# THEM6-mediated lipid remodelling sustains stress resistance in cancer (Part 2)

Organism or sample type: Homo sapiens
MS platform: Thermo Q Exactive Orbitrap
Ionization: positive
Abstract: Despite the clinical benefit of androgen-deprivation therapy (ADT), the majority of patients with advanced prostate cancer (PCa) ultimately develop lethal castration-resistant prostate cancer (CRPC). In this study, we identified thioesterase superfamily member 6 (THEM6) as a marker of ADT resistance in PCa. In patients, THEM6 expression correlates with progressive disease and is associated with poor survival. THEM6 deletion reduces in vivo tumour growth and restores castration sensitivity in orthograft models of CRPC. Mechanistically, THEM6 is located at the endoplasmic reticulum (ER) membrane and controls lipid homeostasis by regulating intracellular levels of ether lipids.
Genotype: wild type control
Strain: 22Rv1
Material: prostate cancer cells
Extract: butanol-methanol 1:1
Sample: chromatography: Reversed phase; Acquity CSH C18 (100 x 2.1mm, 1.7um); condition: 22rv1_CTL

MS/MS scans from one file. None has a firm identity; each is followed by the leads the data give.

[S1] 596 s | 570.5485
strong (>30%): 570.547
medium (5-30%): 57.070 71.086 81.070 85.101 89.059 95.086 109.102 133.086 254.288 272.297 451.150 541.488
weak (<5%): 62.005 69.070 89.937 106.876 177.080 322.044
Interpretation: By mass alone: 133.086 C6H13O3+, 109.102 C8H13+, 95.086 C7H11+, 89.059 C4H9O2+, 85.101 C6H13+, 81.070 C6H9+, 71.086 C5H11+, 69.070 C5H9+, 57.070 C4H9+.

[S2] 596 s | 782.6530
strong (>30%): 262.253 [C18H32N+]
medium (5-30%): 83.880 184.073 [C9H12O4+•] 328.764 602.584
Interpretation: A weak lead: HexCer 40:2;O2, C46H87NO8, [M+H]+.

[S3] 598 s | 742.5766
strong (>30%): 379.320 [C24H43O3+] 528.776 546.787
medium (5-30%): 101.122 278.201 339.288 [C21H39O3+] 365.307 [C23H41O3+] 396.829 510.764
Interpretation: Tentative composition C42H81NO7P+. A better scan would help confirm this.

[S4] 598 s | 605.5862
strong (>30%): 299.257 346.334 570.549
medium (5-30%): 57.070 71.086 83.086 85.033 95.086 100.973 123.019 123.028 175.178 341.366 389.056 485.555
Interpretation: Losses from the precursor: H2O + NH3 to 570.549. By mass alone: 123.019 C5H3N2O2+, 95.086 C7H11+, 83.086 C6H11+, 71.086 C5H11+, 57.070 C4H9+.

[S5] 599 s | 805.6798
strong (>30%): 184.074 [C5H15NO4P+]
weak (<5%): 185.077
Interpretation: Tentative composition C45H94N2O7P+.

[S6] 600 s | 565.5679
strong (>30%): 281.295 [C18H37N2+] 282.279 [C18H36NO+] 299.306 [C18H39N2O+] 309.327 [C20H41N2+] 310.310 [C20H40NO+] 327.337 [C20H43N2O+] 565.564 [C36H73N2O2+ (precursor)]
medium (5-30%): 108.941 116.044 182.024 367.221 373.659
Interpretation: [M+H]+ of C36H72N2O2; probably N-[2-(hexadecanoylamino)ethyl]octadecanamide, CCCCCCCCCCCCCCCCCC(=O)NCCNC(=O)CCCCCCCCCCCCCCC or a near isomer.
Candidates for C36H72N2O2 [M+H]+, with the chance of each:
N-[2-(hexadecanoylamino)ethyl]octadecanamide, CCCCCCCCCCCCCCCCCC(=O)NCCNC(=O)CCCCCCCCCCCCCCC, p=0.72
not listed, p=0.28

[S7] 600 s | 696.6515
strong (>30%): 311.294 [C20H39O2+] 696.652 [C43H86NO5+ (precursor)]
medium (5-30%): 88.112 [C5H14N+]
weak (<5%): 78.035 95.078 144.174 267.267 372.365 541.109
Interpretation: Tentative composition C43H86NO5+.
Candidates, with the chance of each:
2-hydroxyethyl-methyl-bis(2-octadecanoyloxyethyl)azanium, CCCCCCCCCCCCCCCCCC(=O)OCC[N+](C)(CCO)CCOC(=O)CCCCCCCCCCCCCCCCC as [M]+, p=0.23
CCCCCCCCCCCCCCCCCC(=O)OCCN(CCCO)CCOC(=O)CCCCCCCCCCCCCCCCC as [M+H]+, p=0.04
not listed, p=0.73

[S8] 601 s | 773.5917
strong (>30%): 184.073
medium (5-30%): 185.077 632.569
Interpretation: Ion formula C43H83NO8P+; adduct and structure open. Likely class: Glycerophospholipids. The selected precursor is its M+1 isotope peak.
